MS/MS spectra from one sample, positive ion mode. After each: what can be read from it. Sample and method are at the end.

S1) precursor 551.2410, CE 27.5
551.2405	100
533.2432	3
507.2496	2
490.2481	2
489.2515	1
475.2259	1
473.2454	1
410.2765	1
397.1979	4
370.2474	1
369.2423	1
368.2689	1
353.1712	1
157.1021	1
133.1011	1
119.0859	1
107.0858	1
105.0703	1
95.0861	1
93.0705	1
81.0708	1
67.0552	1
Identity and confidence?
By mass alone: 133.1011 C10H13+, 119.0859 C9H11+, 107.0858 C8H11+, 105.0703 C8H9+, 95.0861 C7H11+, 93.0705 C7H9+.

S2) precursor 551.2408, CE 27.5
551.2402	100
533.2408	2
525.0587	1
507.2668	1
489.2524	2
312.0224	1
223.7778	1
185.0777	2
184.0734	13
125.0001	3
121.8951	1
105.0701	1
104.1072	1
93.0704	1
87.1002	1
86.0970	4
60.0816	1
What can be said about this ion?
By mass alone: 105.0701 C8H9+, 104.1072 C5H14NO+, 86.0970 C5H12N+.

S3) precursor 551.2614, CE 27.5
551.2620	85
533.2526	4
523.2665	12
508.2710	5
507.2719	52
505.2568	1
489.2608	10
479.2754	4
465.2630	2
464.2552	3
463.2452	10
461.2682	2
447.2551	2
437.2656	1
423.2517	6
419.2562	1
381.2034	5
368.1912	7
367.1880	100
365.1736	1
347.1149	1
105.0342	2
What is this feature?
Mass differences fit CO to 523.2665, CO2 to 507.2719.

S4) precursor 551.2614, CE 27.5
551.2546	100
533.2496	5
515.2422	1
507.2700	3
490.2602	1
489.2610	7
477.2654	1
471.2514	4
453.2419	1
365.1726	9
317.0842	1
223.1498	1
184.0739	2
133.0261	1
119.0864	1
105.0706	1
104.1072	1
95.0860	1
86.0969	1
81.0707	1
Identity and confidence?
Mass differences fit 2 H2O to 515.2422. By mass alone: 105.0706 C8H9+, 104.1072 C5H14NO+, 95.0860 C7H11+, 86.0969 C5H12N+.

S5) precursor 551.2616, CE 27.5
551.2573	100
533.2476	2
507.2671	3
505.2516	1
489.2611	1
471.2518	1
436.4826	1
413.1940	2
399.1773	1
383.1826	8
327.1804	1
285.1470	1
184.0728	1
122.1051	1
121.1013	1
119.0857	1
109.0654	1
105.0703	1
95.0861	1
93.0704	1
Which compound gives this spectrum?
By mass alone: 121.1013 C9H13+, 119.0857 C9H11+, 109.0654 C7H9O+, 105.0703 C8H9+, 95.0861 C7H11+, 93.0704 C7H9+.

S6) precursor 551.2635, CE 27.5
551.2631	100	C32H39O8+ precursor
491.2440	7	C30H35O6+
475.2456	13
437.2323	43	C27H33O5+
421.2374	19	C27H33O4+
410.2748	8
377.2115	13	C25H29O3+
361.2155	9
349.2172	12	C24H29O2+
267.1383	19	C18H19O2+
255.1381	27	C17H19O2+
254.1302	27	C17H18O2+•
209.1323	11	C16H17+
207.1174	8	C16H15+
195.0806	22	C14H11O+
193.1011	7	C15H13+
167.0856	8	C13H11+
155.0855	18	C12H11+
105.0705	7	C8H9+
97.0291	7	C5H5O2+
95.0862	8	C7H11+
69.0582	7
Best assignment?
Tentative composition C32H39O8+.

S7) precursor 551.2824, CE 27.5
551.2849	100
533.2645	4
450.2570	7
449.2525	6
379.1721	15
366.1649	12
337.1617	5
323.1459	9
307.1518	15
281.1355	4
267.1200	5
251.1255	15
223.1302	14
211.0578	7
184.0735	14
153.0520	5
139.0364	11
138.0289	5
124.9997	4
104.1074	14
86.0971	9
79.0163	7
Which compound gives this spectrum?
By mass alone: 104.1074 C5H14NO+, 86.0971 C5H12N+. Commonly read as 104.1074 (choline), though other structures fit.

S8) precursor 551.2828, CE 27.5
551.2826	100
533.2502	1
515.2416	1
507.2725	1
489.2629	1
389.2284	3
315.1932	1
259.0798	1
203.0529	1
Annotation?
Unassigned.

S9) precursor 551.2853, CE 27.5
474.2569	5
473.2538	100	C27H37O7+
455.2468	12
265.1591	5	C19H21O+
195.1172	5	C15H15+
147.0654	5	C6H11O4+
143.0856	5	C11H11+
139.0755	5	C8H11O2+
129.0549	12	C6H9O3+
109.0653	5	C7H9O+
107.0862	5	C8H11+
97.0290	5	C5H5O2+
95.0862	7	C7H11+
93.0706	6	C7H9+
91.0549	5	C7H7+
85.0291	30	C4H5O2+
83.0498	5	C5H7O+
81.0707	7	C6H9+
71.0499	22	C4H7O+
69.0763	14
69.0344	9	C4H5O+
57.0345	5	C3H5O+
What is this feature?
Ion C29H43O10+, likely [M+H]+ of C29H42O10; structure open.

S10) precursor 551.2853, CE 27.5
474.2569	5
473.2538	100	C27H37O7+
455.2468	12
265.1591	5	C19H21O+
195.1172	5	C15H15+
147.0654	5	C6H11O4+
143.0856	5	C11H11+
139.0755	5	C8H11O2+
129.0549	12	C6H9O3+
109.0653	5	C7H9O+
107.0862	5	C8H11+
97.0290	5	C5H5O2+
95.0862	7	C7H11+
93.0706	6	C7H9+
91.0549	5	C7H7+
85.0291	30	C4H5O2+
83.0498	5	C5H7O+
81.0707	7	C6H9+
71.0499	22	C4H7O+
69.0763	14
69.0344	9	C4H5O+
57.0345	5	C3H5O+
Annotation?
Ion C29H43O10+, likely [M+H]+ of C29H42O10; structure open.

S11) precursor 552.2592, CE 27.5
387.1798	12	C22H27O6+
356.1598	11
355.1539	100	C21H23O5+
340.1306	4
325.1086	2
324.1360	9
323.1265	8
309.1119	8	C19H17O4+
299.0915	2
297.1124	2
295.1319	9
281.1165	2
280.1088	8
279.1010	2
277.0861	9	C18H13O3+
265.0860	8	C17H13O3+
264.1143	3
263.1071	7	C18H15O2+
249.0911	3
248.0834	3
237.0909	2
74.0971	3
What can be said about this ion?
Ion C31H38NO8+, likely [M+NH4]+ of C31H34O8; structure open.
Ranked candidates for C31H34O8 [M+NH4]+: kadsuphilol D, COc1cc2c(c(OC)c1O)-c1c(cc(OC)c(OC)c1O)CC(C)C(C)C2OC(=O)C=Cc1ccccc1 (22%) | other (78%)

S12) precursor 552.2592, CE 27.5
388.1829	9
387.1803	100	C22H27O6+
385.1620	8
357.1652	9
356.1618	96	C21H24O5+•
355.1537	70	C21H23O5+
341.1376	36
340.1298	11
325.1432	11	C20H21O4+
324.1341	8
323.1273	12	C20H19O4+
314.1150	12	C18H18O5+•
309.1128	15	C19H17O4+
308.1036	7
300.0997	7
299.0912	9	C17H15O5+
295.1321	10
293.1169	9	C19H17O3+
285.0765	18	C16H13O5+
284.0680	10
281.1174	11	C18H17O3+
263.1068	6	C18H15O2+
Identity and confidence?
Tentative composition C31H38NO8+.
Ranked candidates for C31H34O8 [M+NH4]+: kadsuphilol D, COc1cc2c(c(OC)c1O)-c1c(cc(OC)c(OC)c1O)CC(C)C(C)C2OC(=O)C=Cc1ccccc1 (24%) | other (76%)

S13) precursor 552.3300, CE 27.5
535.2595	1
534.3259	2
223.1483	1
185.0773	1
184.0735	100	C5H15NO4P+
125.0001	22	C2H6O4P+
104.1075	9	C5H14NO+
98.9847	4
86.0971	32	C5H12N+
81.0702	1
71.0737	3
60.0816	7	C3H10N+
56.0500	1
Best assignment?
A weak lead: LPC 18:2;O2, C26H50NO9P, [M+H]+.

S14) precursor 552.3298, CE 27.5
552.3293	1	C26H51NO9P+ precursor
534.3186	1
517.2361	1
185.0771	1
184.0735	100	C5H15NO4P+
125.0001	22	C2H6O4P+
104.1074	5	C5H14NO+
98.9847	4
86.0971	32	C5H12N+
71.0737	3
60.0817	7	C3H10N+
Best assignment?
A weak lead: PC 18:1;O, C26H50NO9P, [M+H]+.

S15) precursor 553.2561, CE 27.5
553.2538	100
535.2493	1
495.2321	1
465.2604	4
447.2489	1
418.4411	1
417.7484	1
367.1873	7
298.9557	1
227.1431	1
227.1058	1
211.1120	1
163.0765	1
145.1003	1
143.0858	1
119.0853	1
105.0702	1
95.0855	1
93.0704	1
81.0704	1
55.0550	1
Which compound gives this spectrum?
By mass alone: 143.0858 C11H11+, 119.0853 C9H11+, 105.0702 C8H9+, 95.0855 C7H11+, 93.0704 C7H9+, 81.0704 C6H9+.

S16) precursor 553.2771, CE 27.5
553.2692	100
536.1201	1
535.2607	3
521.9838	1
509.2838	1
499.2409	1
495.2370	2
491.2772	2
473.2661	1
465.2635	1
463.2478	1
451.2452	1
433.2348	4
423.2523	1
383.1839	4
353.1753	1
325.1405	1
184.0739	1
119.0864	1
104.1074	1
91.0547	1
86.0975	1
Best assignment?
By mass alone: 104.1074 C5H14NO+, 91.0547 C7H7+. Commonly read as 104.1074 (choline), 91.0547 (benzyl or tropylium), though other structures fit.

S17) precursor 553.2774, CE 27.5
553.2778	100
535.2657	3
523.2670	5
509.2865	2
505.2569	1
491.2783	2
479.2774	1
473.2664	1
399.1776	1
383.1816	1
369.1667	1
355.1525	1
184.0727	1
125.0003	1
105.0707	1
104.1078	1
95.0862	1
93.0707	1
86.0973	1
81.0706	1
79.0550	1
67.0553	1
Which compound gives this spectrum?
Mass differences fit CH2O to 523.2670, C2H2O3 to 479.2774. By mass alone: 95.0862 C7H11+.

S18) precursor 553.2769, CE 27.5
553.2770	16	C30H42NaO8+ precursor
492.2813	10
491.2769	100	C29H40NaO5+
465.2592	2
451.2438	2
450.2693	3
449.2662	34	C27H38NaO4+
421.2701	2
408.2595	8
407.2555	99	C25H36NaO3+
406.2780	1
405.2766	18	C26H38NaO2+
367.1886	5	C21H28NaO4+
360.2407	1
349.2138	3
337.1761	1
134.9230	1
81.0705	1
74.0972	2
55.0550	1
What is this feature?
Ion C30H42NaO8+, likely [M+Na]+ of C30H42O8; structure open.

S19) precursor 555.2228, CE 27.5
342.1461	22	C20H22O5+•
330.1452	15
329.1381	89	C19H21O5+
327.1216	16
311.1279	13	C19H19O4+
297.1119	58	C18H17O4+
283.0962	21	C17H15O4+
279.1014	19	C18H15O3+
265.0859	15	C17H13O3+
253.0858	31	C16H13O3+
225.0916	10	C15H13O2+
195.0652	21	C10H11O4+
189.0910	12	C12H13O2+
161.0597	29	C10H9O2+
151.0749	11	C9H11O2+
151.0392	100	C8H7O3+
149.0595	12	C9H9O2+
137.0598	45	C8H9O2+
107.0495	14	C7H7O+
95.0498	17	C6H7O+
91.0549	12	C7H7+
69.0366	12
Annotation?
Ion C30H35O10+, likely [M+H]+ of C30H34O10; structure open.
Ranked candidates for C30H34O10 [M+H]+: COc1cc(C(=O)C(CO)Oc2ccc(C3Oc4c(OC)cc(CCCO)cc4C3CO)cc2OC)ccc1O (in silico) (15%) | other (85%)

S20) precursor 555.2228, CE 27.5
342.1461	22	C20H22O5+•
330.1452	15
329.1381	89	C19H21O5+
327.1216	16
311.1279	13	C19H19O4+
297.1119	58	C18H17O4+
283.0962	21	C17H15O4+
279.1014	19	C18H15O3+
265.0859	15	C17H13O3+
253.0858	31	C16H13O3+
225.0916	10	C15H13O2+
195.0652	21	C10H11O4+
189.0910	12	C12H13O2+
161.0597	29	C10H9O2+
151.0749	11	C9H11O2+
151.0392	100	C8H7O3+
149.0595	12	C9H9O2+
137.0598	45	C8H9O2+
107.0495	14	C7H7O+
95.0498	17	C6H7O+
91.0549	12	C7H7+
69.0366	12
What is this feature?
Ion C30H35O10+, likely [M+H]+ of C30H34O10; structure open.
Ranked candidates for C30H34O10 [M+H]+: COc1cc(C(=O)C(CO)Oc2ccc(C3Oc4c(OC)cc(CCCO)cc4C3CO)cc2OC)ccc1O (in silico) (15%) | other (85%)

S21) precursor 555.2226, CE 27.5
360.1565	21	C20H24O6+•
342.1461	12	C20H22O5+•
329.1381	24	C19H21O5+
327.1224	70	C19H19O5+
311.1279	12	C19H19O4+
297.1117	13	C18H17O4+
283.0967	14	C17H15O4+
273.1120	24	C16H17O4+
207.1016	72	C12H15O3+
195.0655	16	C10H11O4+
189.0910	45	C12H13O2+
175.0755	14	C11H11O2+
161.0961	18	C11H13O+
161.0598	76	C10H9O2+
151.0391	100	C8H7O3+
149.0597	14	C9H9O2+
137.0598	26	C8H9O2+
135.0440	11	C8H7O2+
107.0495	15	C7H7O+
95.0498	15	C6H7O+
91.0548	12	C7H7+
55.0187	11	C3H3O+
What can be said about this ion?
Ion C30H35O10+, likely [M+H]+ of C30H34O10; structure open.
Ranked candidates for C30H34O10 [M+H]+: COc1cc(C(=O)C(CO)Oc2ccc(C3Oc4c(OC)cc(CCCO)cc4C3CO)cc2OC)ccc1O (in silico) (15%) | other (85%)

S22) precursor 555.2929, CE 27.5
555.2936	43	C30H44NaO8+ precursor
498.2548	9
497.2512	100	C27H38NaO7+
479.2431	5
467.2780	19	C27H40NaO5+
453.2614	15	C26H38NaO5+
435.2505	16	C26H36NaO4+
421.2706	3
409.2338	23
409.1656	4
407.2556	5	C25H36NaO3+
356.2338	4
351.1909	2
245.1522	4
243.1357	4	C14H20NaO2+
183.1019	4	C10H15O3+
97.0632	2
83.0534	6
83.0478	15	C3H8NaO+
69.0689	3
55.0566	8
55.0536	8	C4H7+
Best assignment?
Tentative composition C30H44NaO8+.

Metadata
Species named by the depositors: Schisandra chinensis
MS platform: Q Exactive
Project: Reference metabolome of Schisandra chinensis, several tissues, redundant spectra removed
